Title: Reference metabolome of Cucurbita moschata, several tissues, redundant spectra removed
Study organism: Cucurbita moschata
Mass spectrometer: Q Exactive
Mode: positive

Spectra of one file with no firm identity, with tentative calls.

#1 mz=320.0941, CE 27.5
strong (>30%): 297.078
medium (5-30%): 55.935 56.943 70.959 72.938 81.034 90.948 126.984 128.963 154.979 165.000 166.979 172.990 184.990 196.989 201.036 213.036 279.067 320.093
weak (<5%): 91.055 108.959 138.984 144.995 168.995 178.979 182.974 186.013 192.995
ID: Reads as iron adduct ion (FeC15H22NO3+). Confidence 0.88.

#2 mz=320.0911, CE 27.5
strong (>30%): 84.045 [C4H6NO+] 88.022 [C3H6NS+] 114.055 [C5H8NO2+] 191.048 [C6H11N2O3S+]
medium (5-30%): 58.996 [C2H3S+] 68.050 [C4H6N+] 70.066 [C4H8N+] 76.022 [C2H6NS+] 76.040 [C2H6NO2+] 84.081 [C5H10N+] 86.097 [C5H12N+] 116.017 [C4H6NOS+] 130.050 [C5H8NO3+] 142.050 [C6H8NO3+] 162.022 [C5H8NO3S+] 174.022 [C6H8NO3S+] 179.049 [C5H11N2O3S+] 199.054 [C8H11N2O2S+] 217.064 [C8H13N2O3S+]
weak (<5%): 56.050 [C3H6N+] 72.082 [C4H10N+] 98.061 110.072 [C5H8N3+] 120.081 [C8H10N+] 129.102 184.073 245.060
ID: Ion C11H18N3O6S+, likely [M+H]+ of C11H17N3O6S; structure open. Likely class: Carboxylic acids and derivatives. Confidence 0.81.
Possible structures for C11H17N3O6S [M+H]+ (probability): NC(CSCN1C(=O)CCC1C(=O)O)C(=O)NCC(=O)O 0.19; none of these 0.81

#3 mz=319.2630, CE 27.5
strong (>30%): 67.055 [C5H7+] 79.055 [C6H7+] 81.071 [C6H9+] 93.070 [C7H9+] 95.086 [C7H11+] 107.086 [C8H11+] 121.101 [C9H13+] 135.117 [C10H15+] 149.132 [C11H17+] 319.263 [precursor]
medium (5-30%): 55.055 [C4H7+] 69.071 [C5H9+] 83.086 [C6H11+] 91.055 [C7H7+] 95.050 [C6H7O+] 105.070 [C8H9+] 109.101 [C8H13+] 119.086 [C9H11+] 123.117 [C9H15+] 131.086 [C10H11+] 133.101 [C10H13+] 147.117 [C11H15+] 163.148 [C12H19+] 287.235
weak (<5%): 53.039 [C4H5+] 82.066 145.101 [C11H13+] 302.248
ID: Tentatively the lipid FA 20:3;O methyl ester (C21H36O3, [M+H-H2O]+). Confidence 0.71.

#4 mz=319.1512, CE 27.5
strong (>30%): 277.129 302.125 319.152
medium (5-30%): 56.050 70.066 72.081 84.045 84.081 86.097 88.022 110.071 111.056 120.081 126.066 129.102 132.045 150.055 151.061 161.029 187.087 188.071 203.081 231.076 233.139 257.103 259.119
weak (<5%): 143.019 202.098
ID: Losses from the precursor: NH3 to 302.125. Candidate ion formulas, none certain: C14H19N6O3+ 0.78; C14H27N2O2S2+ 0.21. If right, neutral C14H18N6O3, [M+H]+. Under C14H19N6O3+: assigned ions: 302.125 C14H16N5O3+, 277.129 C13H17N4O3+, 259.119 C13H15N4O2+, 233.139 C12H17N4O+, 231.076 C12H11N2O3+, 203.081 C11H11N2O2+, 202.098 C11H12N3O+, 188.071 C11H10NO2+, 187.087 C11H11N2O+, 151.061 C6H7N4O+, 150.055 C8H8NO2+, 132.045 C8H6NO+, 129.102 C6H13N2O+, 126.066 C5H8N3O+, 120.081 C8H10N+, 111.056 C5H7N2O+, 110.071 C5H8N3+, 86.097 C5H12N+, 84.081 C5H10N+, 84.045 C4H6NO+, 72.081 C4H10N+, 70.066 C4H8N+, 56.050 C3H6N+.

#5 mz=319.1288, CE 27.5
strong (>30%): 259.108 [C14H15N2O3+] 301.118
medium (5-30%): 186.091 [C12H12NO+] 202.110 203.118 [C12H15N2O+] 214.086 [C13H12NO2+] 215.081 [C12H11N2O2+] 228.102 [C14H14NO2+] 231.113 [C13H15N2O2+] 255.113 [C15H15N2O2+] 273.123 [C15H17N2O3+] 319.128 [precursor]
weak (<5%): 122.060 [C7H8NO+] 158.097 [C11H12N+] 160.099 175.123 187.086 [C11H11N2O+] 188.094 200.107 213.102 241.097 242.081 256.096 260.111 283.107 302.121
ID: Ion C16H19N2O5+, likely [M+H]+ of C16H18N2O5; structure open. Confidence 0.80.

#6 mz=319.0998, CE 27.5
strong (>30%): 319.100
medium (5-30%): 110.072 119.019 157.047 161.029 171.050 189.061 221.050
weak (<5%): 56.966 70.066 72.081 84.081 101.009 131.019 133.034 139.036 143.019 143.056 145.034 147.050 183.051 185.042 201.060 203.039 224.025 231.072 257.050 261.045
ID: Losses from the precursor: C6H10O5 to 157.047. By mass alone: 110.072 C5H8N3+, 84.081 C5H10N+, 72.081 C4H10N+. Often a marker: 110.072 (histidine immonium), 84.081 (lysine or pipecolate immonium); isomers are possible.

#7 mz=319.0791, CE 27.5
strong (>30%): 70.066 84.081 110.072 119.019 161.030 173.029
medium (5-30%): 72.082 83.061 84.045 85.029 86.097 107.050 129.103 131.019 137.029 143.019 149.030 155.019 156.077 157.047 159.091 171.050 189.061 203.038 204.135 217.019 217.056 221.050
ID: By mass alone: 156.077 C6H10N3O2+, 129.103 C6H13N2O+, 110.072 C5H8N3+, 107.050 C7H7O+, 86.097 C5H12N+, 85.029 C4H5O2+, 84.081 C5H10N+, 84.045 C4H6NO+, 83.061 C4H7N2+. Often a marker: 110.072 (histidine immonium), 84.081 (lysine or pipecolate immonium), 84.045 (glutamate or glutamine fragment); isomers are possible.

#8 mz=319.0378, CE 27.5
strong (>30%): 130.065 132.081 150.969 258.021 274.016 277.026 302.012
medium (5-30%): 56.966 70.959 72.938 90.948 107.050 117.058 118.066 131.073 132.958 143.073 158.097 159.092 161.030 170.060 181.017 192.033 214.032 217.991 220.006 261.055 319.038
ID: Losses from the precursor: NH3 to 302.012. By mass alone: 130.065 C9H8N+, 118.066 C8H8N+, 107.050 C7H7O+. Often a marker: 130.065 (indole methylene); isomers are possible.

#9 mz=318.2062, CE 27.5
strong (>30%): 136.076 [C8H10NO+] 300.195 318.206 [precursor]
medium (5-30%): 67.055 [C5H7+] 79.055 [C6H7+] 81.070 [C6H9+] 91.055 [C7H7+] 93.070 [C7H9+] 94.066 [C6H8N+] 95.086 [C7H11+] 96.081 [C6H10N+] 105.070 [C8H9+] 107.049 [C7H7O+] 107.086 [C8H11+] 112.076 [C6H10NO+] 120.081 [C8H10N+] 122.060 [C7H8NO+] 148.076 [C9H10NO+] 163.112 [C11H15O+]
weak (<5%): 55.019 [C3H3O+] 55.055 [C4H7+] 70.066 [C4H8N+] 95.050 [C6H7O+] 149.084 174.091 272.201 [C18H26NO+] 282.186 [C19H24NO+] 290.211
ID: Ion formula C19H28NO3+; adduct and structure open. Confidence 1.00.

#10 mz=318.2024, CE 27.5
strong (>30%): 72.082 [C4H10N+] 86.097 [C5H12N+] 159.113 [C7H15N2O2+]
medium (5-30%): 55.055 [C4H7+] 60.045 [C2H6NO+] 70.066 [C4H8N+] 84.081 [C5H10N+] 87.056 [C3H7N2O+] 107.050 [C7H7O+] 114.092 [C6H12NO+] 120.081 [C8H10N+] 132.102 [C6H14NO2+] 173.129 [C8H17N2O2+] 184.073 187.108 [C8H15N2O3+]
weak (<5%): 129.102 201.123 274.165
ID: [M+H]+ of C14H27N3O5; a weak lead is Ser-Val-Leu, CC(C)CC(NC(=O)C(NC(=O)C(N)CO)C(C)C)C(=O)O or something close to it. Confidence 0.51.
Possible structures for C14H27N3O5 [M+H]+ (probability): Ser-Val-Ile, CCC(C)C(NC(=O)C(NC(=O)C(N)CO)C(C)C)C(=O)O 0.20; Ser-Val-Leu, CC(C)CC(NC(=O)C(NC(=O)C(N)CO)C(C)C)C(=O)O 0.15; Ser-Leu-Val, CC(C)CC(NC(=O)C(N)CO)C(=O)NC(C(=O)O)C(C)C 0.07; none of these 0.58

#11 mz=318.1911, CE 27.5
strong (>30%): 70.066 [C4H8N+] 81.034 [C5H5O+] 90.055 [C3H8NO2+] 193.122 [C12H17O2+] 210.149 [C12H20NO2+] 211.133 [C12H19O3+] 228.160 [C12H22NO3+] 274.165 [C13H24NO5+]
medium (5-30%): 55.055 [C4H7+] 67.055 [C5H7+] 69.071 [C5H9+] 79.055 [C6H7+] 81.070 [C6H9+] 83.050 [C5H7O+] 83.086 [C6H11+] 91.054 [C7H7+] 93.070 [C7H9+] 95.086 [C7H11+] 105.070 [C8H9+] 107.050 [C7H7O+] 133.101 [C10H13+] 147.044 [C9H7O2+] 157.102 [C12H13+] 175.112 [C12H15O+] 256.155 [C13H22NO4+] 282.169 300.180 301.118
ID: Ion C15H28NO6+, likely [M+H]+ of C15H27NO6; structure open. Confidence 0.85.

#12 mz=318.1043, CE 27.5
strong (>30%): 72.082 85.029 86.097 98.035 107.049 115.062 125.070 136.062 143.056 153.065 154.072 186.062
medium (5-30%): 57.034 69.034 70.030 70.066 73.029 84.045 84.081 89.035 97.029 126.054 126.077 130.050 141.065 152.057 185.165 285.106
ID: Losses from the precursor: C5H8O4 to 186.062. By mass alone: 136.062 C5H6N5+, 130.050 C5H8NO3+, 107.049 C7H7O+, 98.035 C3H4N3O+, 97.029 C5H5O2+, 86.097 C5H12N+, 85.029 C4H5O2+, 84.081 C5H10N+, 84.045 C4H6NO+, 73.029 C3H5O2+, 70.066 C4H8N+, 69.034 C4H5O+. Often a marker: 136.062 (protonated adenine), 86.097 (leucine or isoleucine immonium), 84.081 (lysine or pipecolate immonium); isomers are possible. Candidate ion formulas, none certain: C10H16N5O7+ 0.40.

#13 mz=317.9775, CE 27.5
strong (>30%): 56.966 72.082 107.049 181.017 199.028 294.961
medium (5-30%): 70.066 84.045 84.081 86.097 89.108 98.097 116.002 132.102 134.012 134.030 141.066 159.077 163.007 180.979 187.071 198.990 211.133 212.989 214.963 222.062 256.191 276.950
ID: By mass alone: 107.049 C7H7O+, 98.097 C6H12N+, 89.108 C4H13N2+, 86.097 C5H12N+, 84.081 C5H10N+, 84.045 C4H6NO+, 70.066 C4H8N+. Often a marker: 86.097 (leucine or isoleucine immonium), 84.081 (lysine or pipecolate immonium), 70.066 (proline immonium); isomers are possible.

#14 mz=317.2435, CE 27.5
strong (>30%): 70.066 [C4H8N+] 72.082 [C4H10N+] 84.081 [C5H10N+] 86.097 [C5H12N+] 98.097 [C6H12N+]
medium (5-30%): 55.055 [C4H7+] 56.050 [C3H6N+] 60.045 [C2H6NO+] 69.071 [C5H9+] 81.034 [C5H5O+] 84.045 [C4H6NO+] 85.029 [C4H5O2+] 89.108 [C4H13N2+] 91.055 [C7H7+] 107.049 [C7H7O+] 110.072 120.081 [C8H10N+] 129.102 [C6H13N2O+] 193.122 200.139 211.133 238.180 256.191 [C14H26NO3+] 299.233
weak (<5%): 79.055 [C6H7+] 105.071 [C8H9+] 116.071 [C5H10NO2+] 121.065 [C8H9O+]
ID: Ion C16H33N2O4+, likely [M+H]+ of C16H32N2O4; structure open. Confidence 0.76.

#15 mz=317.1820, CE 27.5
strong (>30%): 70.066 [C4H8N+] 84.081 [C5H10N+] 86.097 [C5H12N+] 200.139 [C9H18N3O2+]
medium (5-30%): 56.966 60.045 [C2H6NO+] 69.071 [C5H9+] 72.082 [C4H10N+] 75.056 [C2H7N2O+] 84.045 [C4H6NO+] 87.056 [C3H7N2O+] 90.056 [C3H8NO2+] 96.082 [C6H10N+] 98.024 [C4H4NO2+] 107.050 [C7H7O+] 110.072 [C5H8N3+] 129.102 [C6H13N2O+] 138.091 [C8H12NO+] 141.102 [C7H13N2O+] 143.118 [C7H15N2O+] 155.118 [C8H15N2O+] 172.952 183.113 [C9H15N2O2+] 190.963 214.964 228.135 [C10H18N3O3+]
weak (<5%): 88.040 [C3H6NO2+] 102.055 [C4H8NO2+]
ID: [M+H]+ of C13H24N4O5; a weak lead is Ile-Asn-Ala, CCC(C)C(N)C(=O)NC(CC(N)=O)C(=O)NC(C)C(=O)O or something close to it. Confidence 0.50.
Possible structures for C13H24N4O5 [M+H]+ (probability): Ile-Asn-Ala, CCC(C)C(N)C(=O)NC(CC(N)=O)C(=O)NC(C)C(=O)O 0.39; Leu-Asn-Ala, CC(C)CC(N)C(=O)NC(CC(N)=O)C(=O)NC(C)C(=O)O 0.04; none of these 0.57

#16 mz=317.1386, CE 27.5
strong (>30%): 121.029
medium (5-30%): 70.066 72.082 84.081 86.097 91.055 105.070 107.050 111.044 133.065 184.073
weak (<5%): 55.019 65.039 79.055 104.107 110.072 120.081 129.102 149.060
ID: By mass alone: 111.044 C6H7O2+, 107.050 C7H7O+, 105.070 C8H9+, 91.055 C7H7+, 86.097 C5H12N+, 84.081 C5H10N+.

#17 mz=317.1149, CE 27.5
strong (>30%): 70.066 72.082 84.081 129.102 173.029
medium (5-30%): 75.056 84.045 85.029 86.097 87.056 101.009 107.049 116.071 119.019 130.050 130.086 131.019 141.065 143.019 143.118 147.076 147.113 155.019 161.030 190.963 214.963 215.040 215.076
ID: By mass alone: 147.113 C6H15N2O2+, 147.076 C5H11N2O3+, 130.086 C6H12NO2+, 129.102 C6H13N2O+, 116.071 C5H10NO2+, 107.049 C7H7O+, 87.056 C3H7N2O+, 86.097 C5H12N+, 85.029 C4H5O2+, 84.081 C5H10N+, 84.045 C4H6NO+, 75.056 C2H7N2O+. Often a marker: 86.097 (leucine or isoleucine immonium), 84.081 (lysine or pipecolate immonium), 84.045 (glutamate or glutamine fragment); isomers are possible.

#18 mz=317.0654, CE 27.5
strong (>30%): 317.065 [precursor]
medium (5-30%): 153.018 [C7H5O4+] 229.049 [C13H9O4+] 274.047 [C14H10O6+•] 285.039 [C15H9O6+] 302.042
weak (<5%): 65.039 [C5H5+] 70.066 72.081 92.026 [C6H4O+•] 93.034 [C6H5O+] 107.050 [C7H7O+] 121.029 [C7H5O2+] 126.031 139.039 [C7H7O3+] 151.039 [C8H7O3+] 165.018 [C8H5O4+] 201.054 [C12H9O3+] 203.034 [C11H7O4+] 217.050 [C12H9O4+] 218.057 228.042 [C13H8O4+•] 231.029 [C12H7O5+] 245.045 [C13H9O5+] 246.052 [C13H10O5+•] 257.044 261.042 273.039
ID: Ion formula C16H13O7+; adduct and structure open. Confidence 1.00.

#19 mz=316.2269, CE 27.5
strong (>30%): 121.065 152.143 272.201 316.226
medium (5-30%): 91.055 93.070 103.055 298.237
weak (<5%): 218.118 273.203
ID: By mass alone: 152.143 C10H18N+, 121.065 C8H9O+, 103.055 C8H7+, 93.070 C7H9+, 91.055 C7H7+.
